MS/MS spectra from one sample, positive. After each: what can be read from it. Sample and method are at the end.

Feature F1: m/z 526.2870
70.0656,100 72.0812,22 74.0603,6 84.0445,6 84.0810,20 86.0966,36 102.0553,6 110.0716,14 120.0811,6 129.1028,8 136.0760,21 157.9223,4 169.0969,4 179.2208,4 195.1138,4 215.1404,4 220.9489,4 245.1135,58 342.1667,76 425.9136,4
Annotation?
Tentatively CCC(C)C(N)C(=O)NC(C)C(=O)N1CCCC1C(=O)N1CCCC1C(=O)NC(CCC(=O)O)C(=O)O or a related isomer (C24H39N5O8, [M+H]+). Class: Polypeptides. Confidence 0.51. Eluted at 1.9 min.
Peaks:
342.1667 C15H24N3O6+
245.1135 C10H17N2O5+
169.0969 C8H13N2O2+
136.0760 C8H10NO+
120.0811 C8H10N+
110.0716 C5H8N3+
102.0553 C4H8NO2+
86.0966 C5H12N+
84.0810 C5H10N+
84.0445 C4H6NO+
74.0603 C3H8NO+
72.0812 C4H10N+
70.0656 C4H8N+
Ranked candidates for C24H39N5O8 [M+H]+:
CCC(C)C(N)C(=O)NC(C)C(=O)N1CCCC1C(=O)N1CCCC1C(=O)NC(CCC(=O)O)C(=O)O, p=0.21
CC(C)CC(N)C(=O)NC(C)C(=O)N1CCCC1C(=O)N1CCCC1C(=O)NC(CCC(=O)O)C(=O)O (in silico), p=0.03
none of these, p=0.76

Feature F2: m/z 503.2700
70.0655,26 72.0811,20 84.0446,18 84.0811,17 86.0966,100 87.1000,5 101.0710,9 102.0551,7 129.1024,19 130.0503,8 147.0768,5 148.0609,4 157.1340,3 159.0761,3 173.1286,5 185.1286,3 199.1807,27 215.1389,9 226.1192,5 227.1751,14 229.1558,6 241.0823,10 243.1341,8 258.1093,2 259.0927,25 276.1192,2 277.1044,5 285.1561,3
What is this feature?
Tentative composition C22H39N4O9+. Confidence 0.62. Eluted at 1.9 min.
Peaks:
277.1044 C10H17N2O7+
259.0927 C10H15N2O6+
243.1341 C11H19N2O4+
241.0823 C10H13N2O5+
229.1558 C11H21N2O3+
227.1751 C12H23N2O2+
226.1192 C10H16N3O3+
215.1389 C10H19N2O3+
199.1807 C11H23N2O+
173.1286 C8H17N2O2+
148.0609 C5H10NO4+
147.0768 C5H11N2O3+
130.0503 C5H8NO3+
102.0551 C4H8NO2+
101.0710 C4H9N2O+
86.0966 C5H12N+
84.0811 C5H10N+
84.0446 C4H6NO+
72.0811 C4H10N+
70.0655 C4H8N+
Ranked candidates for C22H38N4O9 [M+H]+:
CC(C)CC(N)C(=O)NC(CC(C)C)C(=O)NC(CCC(=O)O)C(=O)NC(CCC(=O)O)C(=O)O (in silico), p=0.14
none of these, p=0.86

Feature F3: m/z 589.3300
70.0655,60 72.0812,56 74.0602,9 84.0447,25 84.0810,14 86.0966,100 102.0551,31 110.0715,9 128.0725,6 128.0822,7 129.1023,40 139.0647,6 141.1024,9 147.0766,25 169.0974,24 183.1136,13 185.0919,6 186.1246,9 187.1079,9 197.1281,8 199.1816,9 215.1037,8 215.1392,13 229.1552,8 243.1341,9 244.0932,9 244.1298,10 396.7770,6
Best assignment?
Tentative composition C24H45N8O9+. Another ion of the same compound would help confirm this. Confidence 0.54. Eluted at 1.9 min.
Peaks:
244.1298 C10H18N3O4+
244.0932 C9H14N3O5+
243.1341 C11H19N2O4+
229.1552 C11H21N2O3+
215.1392 C10H19N2O3+
199.1816 C11H23N2O+
197.1281 C10H17N2O2+
187.1079 C8H15N2O3+
186.1246 C8H16N3O2+
185.0919 C8H13N2O3+
183.1136 C9H15N2O2+
169.0974 C8H13N2O2+
147.0766 C5H11N2O3+
141.1024 C7H13N2O+
128.0822 C5H10N3O+
110.0715 C5H8N3+
102.0551 C4H8NO2+
86.0966 C5H12N+
84.0810 C5H10N+
84.0447 C4H6NO+
74.0602 C3H8NO+
72.0812 C4H10N+
70.0655 C4H8N+

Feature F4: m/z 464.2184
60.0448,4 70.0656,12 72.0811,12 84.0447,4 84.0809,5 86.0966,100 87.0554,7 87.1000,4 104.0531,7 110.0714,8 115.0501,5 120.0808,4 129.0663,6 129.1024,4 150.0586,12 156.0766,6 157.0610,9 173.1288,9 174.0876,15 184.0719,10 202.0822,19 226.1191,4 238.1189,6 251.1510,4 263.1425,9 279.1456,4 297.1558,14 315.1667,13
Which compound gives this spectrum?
C18H34N5O7S+; most likely C18H33N5O7S as [M+H]+. No structure assigned. Confidence 0.85. Eluted at 1.9 min.
Peaks:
315.1667 C13H23N4O5+
297.1558 C13H21N4O4+
279.1456 C13H19N4O3+
263.1425 C11H23N2O3S+
251.1510 C12H19N4O2+
238.1189 C11H16N3O3+
202.0822 C7H12N3O4+
184.0719 C7H10N3O3+
174.0876 C6H12N3O3+
173.1288 C8H17N2O2+
157.0610 C6H9N2O3+
156.0766 C6H10N3O2+
150.0586 C5H12NO2S+
129.0663 C5H9N2O2+
115.0501 C4H7N2O2+
110.0714 C5H8N3+
104.0531 C4H10NS+
87.0554 C3H7N2O+
86.0966 C5H12N+
84.0809 C5H10N+
72.0811 C4H10N+
70.0656 C4H8N+
60.0448 C2H6NO+
Ranked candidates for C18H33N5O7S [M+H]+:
CCC(C)C(NC(=O)C(CO)NC(=O)C(N)CC(N)=O)C(=O)NC(CCSC)C(=O)O (in silico), p=0.10
CSCCC(NC(=O)C(CC(C)C)NC(=O)C(CO)NC(=O)C(N)CC(N)=O)C(=O)O (in silico), p=0.06
none of these, p=0.84

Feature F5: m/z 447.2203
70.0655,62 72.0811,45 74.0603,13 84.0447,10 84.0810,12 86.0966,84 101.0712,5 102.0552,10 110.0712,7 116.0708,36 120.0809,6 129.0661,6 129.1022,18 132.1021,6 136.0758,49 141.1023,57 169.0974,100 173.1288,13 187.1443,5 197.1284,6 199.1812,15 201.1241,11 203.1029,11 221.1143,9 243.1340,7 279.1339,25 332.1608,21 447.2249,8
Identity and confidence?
Tentative composition C20H32N4NaO6+. Another ion of the same compound would help confirm this. Confidence 0.80. Eluted at 2.0 min.
Peaks:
447.2249 C20H32N4NaO6+ (precursor)
332.1608 C17H22N3O4+
279.1339 C14H19N2O4+
243.1340 C11H19N2O4+
203.1029 C8H15N2O4+
201.1241 C9H17N2O3+
199.1812 C11H23N2O+
197.1284 C10H17N2O2+
187.1443 C9H19N2O2+
173.1288 C8H17N2O2+
169.0974 C8H13N2O2+
141.1023 C7H13N2O+
136.0758 C8H10NO+
132.1021 C6H14NO2+
129.0661 C5H9N2O2+
120.0809 C8H10N+
116.0708 C5H10NO2+
110.0712 C5H8N3+
102.0552 C4H8NO2+
101.0712 C4H9N2O+
86.0966 C5H12N+
84.0810 C5H10N+
84.0447 C4H6NO+
74.0603 C3H8NO+
72.0811 C4H10N+
70.0655 C4H8N+

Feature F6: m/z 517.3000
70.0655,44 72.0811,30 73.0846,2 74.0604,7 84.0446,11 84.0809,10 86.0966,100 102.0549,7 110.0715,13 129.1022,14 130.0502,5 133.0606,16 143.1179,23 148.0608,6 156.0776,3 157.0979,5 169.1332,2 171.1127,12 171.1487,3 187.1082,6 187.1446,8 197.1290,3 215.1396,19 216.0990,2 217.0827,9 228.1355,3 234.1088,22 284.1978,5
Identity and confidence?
Tentative composition C22H41N6O8+. Confidence 0.73. Eluted at 2.0 min.
Peaks:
284.1978 C14H26N3O3+
234.1088 C8H16N3O5+
215.1396 C10H19N2O3+
187.1446 C9H19N2O2+
187.1082 C8H15N2O3+
171.1127 C8H15N2O2+
157.0979 C7H13N2O2+
148.0608 C5H10NO4+
143.1179 C7H15N2O+
133.0606 C4H9N2O3+
130.0502 C5H8NO3+
110.0715 C5H8N3+
102.0549 C4H8NO2+
86.0966 C5H12N+
84.0809 C5H10N+
84.0446 C4H6NO+
74.0604 C3H8NO+
72.0811 C4H10N+
70.0655 C4H8N+

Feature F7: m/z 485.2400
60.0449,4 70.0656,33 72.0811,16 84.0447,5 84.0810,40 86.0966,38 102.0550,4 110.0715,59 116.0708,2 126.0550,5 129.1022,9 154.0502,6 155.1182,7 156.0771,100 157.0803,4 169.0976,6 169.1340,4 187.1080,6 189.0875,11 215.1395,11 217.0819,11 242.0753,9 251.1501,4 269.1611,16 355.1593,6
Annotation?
Fragments with one fitting formula: 169.0976 C8H13N2O2+, 156.0771 C6H10N3O2+, 155.1182 C8H15N2O+, 154.0502 C7H8NO3+, 126.0550 C6H8NO2+, 110.0715 C5H8N3+, 86.0966 C5H12N+, 84.0810 C5H10N+, 84.0447 C4H6NO+, 72.0811 C4H10N+, 70.0656 C4H8N+. Formula candidates: C25H33N4O6+, score 0.32. Eluted at 2.0 min.

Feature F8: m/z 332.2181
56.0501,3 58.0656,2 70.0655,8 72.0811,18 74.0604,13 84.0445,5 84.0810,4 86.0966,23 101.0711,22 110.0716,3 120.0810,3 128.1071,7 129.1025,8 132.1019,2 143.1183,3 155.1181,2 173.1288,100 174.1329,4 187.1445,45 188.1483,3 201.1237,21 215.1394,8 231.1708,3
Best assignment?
C15H30N3O5+; most likely C15H29N3O5 as [M+H]+. No structure assigned. Confidence 0.99. Eluted at 2.0 min.
Peaks:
215.1394 C10H19N2O3+
201.1237 C9H17N2O3+
187.1445 C9H19N2O2+
173.1288 C8H17N2O2+
128.1071 C7H14NO+
101.0711 C4H9N2O+
86.0966 C5H12N+
84.0445 C4H6NO+
74.0604 C3H8NO+
72.0811 C4H10N+
70.0655 C4H8N+
Ranked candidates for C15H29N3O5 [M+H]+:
Thr-Val-Leu, CC(C)CC(NC(=O)C(NC(=O)C(N)C(C)O)C(C)C)C(=O)O, p=0.20
Thr-Val-Ile, CCC(C)C(NC(=O)C(NC(=O)C(N)C(C)O)C(C)C)C(=O)O, p=0.14
none of these, p=0.66

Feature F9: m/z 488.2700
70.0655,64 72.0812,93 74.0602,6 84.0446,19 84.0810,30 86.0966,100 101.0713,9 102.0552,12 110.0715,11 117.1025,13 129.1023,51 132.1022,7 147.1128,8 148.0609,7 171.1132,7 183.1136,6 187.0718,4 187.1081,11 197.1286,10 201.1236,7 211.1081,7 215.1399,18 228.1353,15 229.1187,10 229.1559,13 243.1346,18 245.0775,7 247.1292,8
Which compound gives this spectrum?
Tentative composition C21H38N5O8+. Confidence 0.68. Eluted at 2.0 min.
Peaks:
247.1292 C10H19N2O5+
245.0775 C9H13N2O6+
243.1346 C11H19N2O4+
229.1559 C11H21N2O3+
229.1187 C10H17N2O4+
228.1353 C10H18N3O3+
215.1399 C10H19N2O3+
211.1081 C10H15N2O3+
201.1236 C9H17N2O3+
197.1286 C10H17N2O2+
187.1081 C8H15N2O3+
187.0718 C7H11N2O4+
183.1136 C9H15N2O2+
171.1132 C8H15N2O2+
148.0609 C5H10NO4+
147.1128 C6H15N2O2+
132.1022 C6H14NO2+
117.1025 C5H13N2O+
110.0715 C5H8N3+
102.0552 C4H8NO2+
101.0713 C4H9N2O+
86.0966 C5H12N+
84.0810 C5H10N+
84.0446 C4H6NO+
74.0602 C3H8NO+
72.0812 C4H10N+
70.0655 C4H8N+

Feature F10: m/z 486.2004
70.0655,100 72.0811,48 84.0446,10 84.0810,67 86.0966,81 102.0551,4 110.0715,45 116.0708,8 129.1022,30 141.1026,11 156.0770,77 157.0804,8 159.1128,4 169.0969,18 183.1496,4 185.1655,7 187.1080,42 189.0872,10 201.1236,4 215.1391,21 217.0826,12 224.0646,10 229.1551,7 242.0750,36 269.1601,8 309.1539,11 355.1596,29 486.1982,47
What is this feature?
C18H33N5NaO7S+; most likely C18H33N5O7S as [M+Na]+. No structure assigned. Another ion of the same compound would help confirm this. Confidence 0.73. Eluted at 2.0 min.
Peaks:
486.1982 C18H33N5NaO7S+ (precursor)
355.1596 C13H24N4NaO6+
309.1539 C12H22N4NaO4+
269.1601 C11H25O7+
229.1551 C11H21N2O3+
224.0646 C7H11N3NaO4+
217.0826 C8H13N2O5+
215.1391 C10H19N2O3+
201.1236 C9H17N2O3+
189.0872 C7H13N2O4+
187.1080 C8H15N2O3+
185.1655 C10H21N2O+
183.1496 C10H19N2O+
169.0969 C8H13N2O2+
159.1128 C7H15N2O2+
156.0770 C6H10N3O2+
141.1026 C7H13N2O+
116.0708 C5H10NO2+
110.0715 C5H8N3+
102.0551 C4H8NO2+
86.0966 C5H12N+
84.0810 C5H10N+
84.0446 C4H6NO+
72.0811 C4H10N+
70.0655 C4H8N+

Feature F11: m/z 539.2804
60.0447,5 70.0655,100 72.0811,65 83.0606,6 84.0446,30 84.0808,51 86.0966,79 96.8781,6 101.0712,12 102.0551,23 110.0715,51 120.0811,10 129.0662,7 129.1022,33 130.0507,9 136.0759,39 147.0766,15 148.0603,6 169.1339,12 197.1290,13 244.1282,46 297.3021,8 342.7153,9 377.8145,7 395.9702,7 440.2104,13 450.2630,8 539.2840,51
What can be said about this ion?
Fragments with one fitting formula: 169.1339 C9H17N2O+, 147.0766 C5H11N2O3+, 136.0759 C8H10NO+, 130.0507 C5H8NO3+, 129.0662 C5H9N2O2+, 120.0811 C8H10N+, 110.0715 C5H8N3+, 102.0551 C4H8NO2+, 101.0712 C4H9N2O+, 86.0966 C5H12N+, 84.0808 C5H10N+, 84.0446 C4H6NO+, 83.0606 C4H7N2+, 72.0811 C4H10N+, 70.0655 C4H8N+, 60.0447 C2H6NO+. Formula candidates: C28H39N6O3S+, score 0.13. Eluted at 2.0 min.

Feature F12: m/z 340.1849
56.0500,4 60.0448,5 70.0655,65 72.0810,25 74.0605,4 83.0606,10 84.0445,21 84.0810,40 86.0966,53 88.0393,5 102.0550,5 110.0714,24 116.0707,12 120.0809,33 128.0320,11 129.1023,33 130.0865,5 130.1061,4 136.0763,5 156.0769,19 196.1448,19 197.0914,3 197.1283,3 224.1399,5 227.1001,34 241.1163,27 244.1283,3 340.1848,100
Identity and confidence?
C14H27N3NaO5+; most likely C14H27N3O5 as [M+Na]+. No structure assigned. Confidence 0.74. Eluted at 2.0 min.
Peaks:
340.1848 C14H27N3NaO5+ (precursor)
241.1163 C9H18N2NaO4+ (loss of C5H9NO)
227.1001 C8H16N2NaO4+
224.1399 C11H18N3O2+
197.1283 C10H17N2O2+
197.0914 C9H13N2O3+
196.1448 C10H18N3O+
156.0769 C6H10N3O2+
136.0763 C8H10NO+
130.0865 C6H12NO2+
128.0320 C3H7NNaO3+
120.0809 C8H10N+
116.0707 C5H10NO2+
110.0714 C5H8N3+
102.0550 C4H8NO2+
88.0393 C3H6NO2+
86.0966 C5H12N+
84.0810 C5H10N+
84.0445 C4H6NO+
83.0606 C4H7N2+
74.0605 C3H8NO+
72.0810 C4H10N+
70.0655 C4H8N+
60.0448 C2H6NO+
56.0500 C3H6N+

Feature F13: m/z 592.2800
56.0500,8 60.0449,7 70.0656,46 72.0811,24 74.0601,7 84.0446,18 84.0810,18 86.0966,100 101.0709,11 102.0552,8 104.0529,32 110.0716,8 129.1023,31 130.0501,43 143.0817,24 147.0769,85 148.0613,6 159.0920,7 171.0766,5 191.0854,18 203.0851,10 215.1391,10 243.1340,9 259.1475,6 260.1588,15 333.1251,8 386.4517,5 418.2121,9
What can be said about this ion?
Fragments with one fitting formula: 171.0766 C7H11N2O3+, 159.0920 C10H11N2+, 147.0769 C5H11N2O3+, 143.0817 C6H11N2O2+, 130.0501 C5H8NO3+, 110.0716 C5H8N3+, 102.0552 C4H8NO2+, 101.0709 C4H9N2O+, 86.0966 C5H12N+, 84.0810 C5H10N+, 84.0446 C4H6NO+, 74.0601 C3H8NO+, 72.0811 C4H10N+, 70.0656 C4H8N+, 60.0449 C2H6NO+, 56.0500 C3H6N+. Formula candidates: C28H42N5O7S+, score 0.19. Eluted at 2.0 min.

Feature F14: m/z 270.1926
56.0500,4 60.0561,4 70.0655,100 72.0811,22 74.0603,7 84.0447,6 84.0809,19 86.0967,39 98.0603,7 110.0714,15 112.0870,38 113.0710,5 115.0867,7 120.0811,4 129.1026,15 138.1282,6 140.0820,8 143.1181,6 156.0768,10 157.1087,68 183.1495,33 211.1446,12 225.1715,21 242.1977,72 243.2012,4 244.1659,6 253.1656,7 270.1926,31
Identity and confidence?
Tentative composition C12H24N5O2+. Confidence 0.82. Eluted at 2.0 min.
Peaks:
270.1926 C12H24N5O2+ (precursor)
253.1656 C12H21N4O2+ (loss of NH3)
242.1977 C11H24N5O+ (loss of CO)
225.1715 C11H21N4O+ (loss of CH3NO)
211.1446 C11H19N2O2+ (loss of CH5N3)
183.1495 C10H19N2O+ (loss of C2H5N3O)
157.1087 C6H13N4O+
156.0768 C6H10N3O2+
143.1181 C7H15N2O+
140.0820 C6H10N3O+
138.1282 C9H16N+
120.0811 C8H10N+
115.0867 C5H11N2O+
113.0710 C5H9N2O+
112.0870 C5H10N3+
110.0714 C5H8N3+
98.0603 C5H8NO+
86.0967 C5H12N+
84.0809 C5H10N+
84.0447 C4H6NO+
74.0603 C3H8NO+
72.0811 C4H10N+
70.0655 C4H8N+

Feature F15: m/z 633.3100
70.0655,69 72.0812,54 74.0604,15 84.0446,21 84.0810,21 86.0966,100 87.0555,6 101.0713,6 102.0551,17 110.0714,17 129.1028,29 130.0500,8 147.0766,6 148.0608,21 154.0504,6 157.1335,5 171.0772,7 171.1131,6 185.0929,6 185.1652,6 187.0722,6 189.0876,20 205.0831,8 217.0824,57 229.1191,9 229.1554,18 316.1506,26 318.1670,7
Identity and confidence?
Tentative composition C26H45N6O12+. Confidence 0.67. Eluted at 2.0 min.
Peaks:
318.1670 C13H24N3O6+
316.1506 C13H22N3O6+
229.1554 C11H21N2O3+
217.0824 C8H13N2O5+
189.0876 C7H13N2O4+
185.1652 C10H21N2O+
185.0929 C8H13N2O3+
171.1131 C8H15N2O2+
171.0772 C7H11N2O3+
157.1335 C8H17N2O+
154.0504 C7H8NO3+
148.0608 C5H10NO4+
147.0766 C5H11N2O3+
130.0500 C5H8NO3+
110.0714 C5H8N3+
102.0551 C4H8NO2+
101.0713 C4H9N2O+
87.0555 C3H7N2O+
86.0966 C5H12N+
84.0810 C5H10N+
84.0446 C4H6NO+
74.0604 C3H8NO+
72.0812 C4H10N+
70.0655 C4H8N+

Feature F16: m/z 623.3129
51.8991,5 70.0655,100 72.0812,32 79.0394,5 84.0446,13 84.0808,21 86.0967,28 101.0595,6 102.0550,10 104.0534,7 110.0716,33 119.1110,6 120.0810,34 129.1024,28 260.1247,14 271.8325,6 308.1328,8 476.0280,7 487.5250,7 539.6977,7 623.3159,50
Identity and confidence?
Fragments with one fitting formula: 120.0810 C8H10N+, 110.0716 C5H8N3+, 102.0550 C4H8NO2+, 86.0967 C5H12N+, 84.0808 C5H10N+, 84.0446 C4H6NO+, 79.0394 C2H7O3+, 72.0812 C4H10N+, 70.0655 C4H8N+. Eluted at 2.1 min.

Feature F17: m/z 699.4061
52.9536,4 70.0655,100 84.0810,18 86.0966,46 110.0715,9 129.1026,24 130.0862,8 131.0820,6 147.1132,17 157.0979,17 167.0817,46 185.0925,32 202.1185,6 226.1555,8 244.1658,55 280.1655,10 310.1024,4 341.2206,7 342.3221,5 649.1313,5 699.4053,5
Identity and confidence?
Tentative composition C31H55N8O10+. Confidence 0.72. Eluted at 2.1 min.
Peaks:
699.4053 C31H55N8O10+ (precursor)
341.2206 C17H25N8+
280.1655 C14H22N3O3+
244.1658 C11H22N3O3+
226.1555 C11H20N3O2+
202.1185 C8H16N3O3+
185.0925 C8H13N2O3+
167.0817 C8H11N2O2+
157.0979 C7H13N2O2+
147.1132 C6H15N2O2+
131.0820 C5H11N2O2+
130.0862 C6H12NO2+
110.0715 C5H8N3+
86.0966 C5H12N+
84.0810 C5H10N+
70.0655 C4H8N+

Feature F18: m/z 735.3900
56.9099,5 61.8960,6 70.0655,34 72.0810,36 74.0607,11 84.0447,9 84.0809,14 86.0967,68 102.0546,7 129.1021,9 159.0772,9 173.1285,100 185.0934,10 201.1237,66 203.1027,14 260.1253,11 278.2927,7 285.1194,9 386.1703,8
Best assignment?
Fragments with one fitting formula: 159.0772 C6H11N2O3+, 102.0546 C4H8NO2+, 86.0967 C5H12N+, 84.0809 C5H10N+, 84.0447 C4H6NO+, 74.0607 C3H8NO+, 72.0810 C4H10N+, 70.0655 C4H8N+. Eluted at 2.1 min.

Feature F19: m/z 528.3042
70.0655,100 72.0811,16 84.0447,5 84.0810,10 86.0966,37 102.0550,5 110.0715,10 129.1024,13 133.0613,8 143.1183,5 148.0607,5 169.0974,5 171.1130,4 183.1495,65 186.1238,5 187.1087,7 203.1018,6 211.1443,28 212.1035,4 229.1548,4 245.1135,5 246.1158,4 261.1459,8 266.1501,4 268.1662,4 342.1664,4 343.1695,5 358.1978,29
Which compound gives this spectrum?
Tentative composition C24H42N5O8+. Confidence 0.70. Eluted at 2.1 min.
Peaks:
358.1978 C16H28N3O6+
268.1662 C13H22N3O3+
261.1459 C11H21N2O5+
245.1135 C10H17N2O5+
211.1443 C11H19N2O2+
187.1087 C8H15N2O3+
186.1238 C8H16N3O2+
183.1495 C10H19N2O+
171.1130 C8H15N2O2+
169.0974 C8H13N2O2+
148.0607 C5H10NO4+
143.1183 C7H15N2O+
133.0613 C4H9N2O3+
110.0715 C5H8N3+
102.0550 C4H8NO2+
86.0966 C5H12N+
84.0810 C5H10N+
84.0447 C4H6NO+
72.0811 C4H10N+
70.0655 C4H8N+

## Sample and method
Organism or sample type: Mus musculus
Acquired on: Q Exactive
Sample: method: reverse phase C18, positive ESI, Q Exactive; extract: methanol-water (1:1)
Dataset: ABX 3D Mouse Plates 1-16
MassIVE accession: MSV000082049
